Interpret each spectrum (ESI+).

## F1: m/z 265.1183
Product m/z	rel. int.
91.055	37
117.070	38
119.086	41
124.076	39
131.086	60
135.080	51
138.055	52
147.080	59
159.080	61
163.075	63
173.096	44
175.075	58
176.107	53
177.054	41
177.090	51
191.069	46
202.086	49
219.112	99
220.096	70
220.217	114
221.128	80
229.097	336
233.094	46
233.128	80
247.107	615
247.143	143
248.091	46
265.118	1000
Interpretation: The ion is C13H17N2O4+. tR 1.9 min.

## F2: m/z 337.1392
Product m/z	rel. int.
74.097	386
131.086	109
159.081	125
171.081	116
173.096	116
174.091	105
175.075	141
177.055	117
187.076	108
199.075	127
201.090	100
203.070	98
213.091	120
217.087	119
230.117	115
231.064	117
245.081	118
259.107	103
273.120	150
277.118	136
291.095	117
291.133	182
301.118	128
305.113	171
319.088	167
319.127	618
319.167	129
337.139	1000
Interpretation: Ion C16H21N2O6+, likely [M+H]+ of C16H20N2O6; structure open. A better scan would help confirm this. tR 1.9 min.
Peak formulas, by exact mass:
  337.139: C16H21N2O6+ precursor
  301.118: C16H17N2O4+ (2 H2O lost)
  245.081: C14H13O4+ (C2H8N2O2 lost)
  230.117: C14H16NO2+
  217.087: C13H13O3+
  213.091: C14H13O2+
  199.075: C13H11O2+
  187.076: C12H11O2+
  177.055: C10H9O3+
  175.075: C11H11O2+
  174.091: C11H12NO+
  173.096: C12H13O+
  171.081: C12H11O+
  159.081: C11H11O+
  131.086: C10H11+
  74.097: C4H12N+

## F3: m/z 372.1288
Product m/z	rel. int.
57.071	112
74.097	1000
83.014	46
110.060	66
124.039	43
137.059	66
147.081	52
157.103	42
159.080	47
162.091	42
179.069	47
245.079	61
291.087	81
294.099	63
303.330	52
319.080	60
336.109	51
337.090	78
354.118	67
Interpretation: Ion C16H22NO9+, likely [M+H]+ of C16H21NO9; structure open. A better scan would help confirm this. tR 1.9 min.
Peak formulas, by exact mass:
  336.109: C16H18NO7+ (2 H2O lost)
  294.099: C14H16NO6+ (C2H6O3 lost)
  291.087: C15H15O6+ (CH7NO3 lost)
  162.091: C10H12NO+
  159.080: C11H11O+
  147.081: C10H11O+
  137.059: C8H9O2+
  124.039: C6H6NO2+
  110.060: C6H8NO+
  74.097: C4H12N+
  57.071: C4H9+

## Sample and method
Source given for the study: environmental samples
Acquired on: Q Exactive
Preparation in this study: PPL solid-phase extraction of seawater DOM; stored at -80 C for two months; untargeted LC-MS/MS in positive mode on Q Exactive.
Sample: setting: shipboard incubation experiment; material: seawater dissolved organic matter (PPL extract); method: LC-MS/MS positive mode, Q Exactive
Study: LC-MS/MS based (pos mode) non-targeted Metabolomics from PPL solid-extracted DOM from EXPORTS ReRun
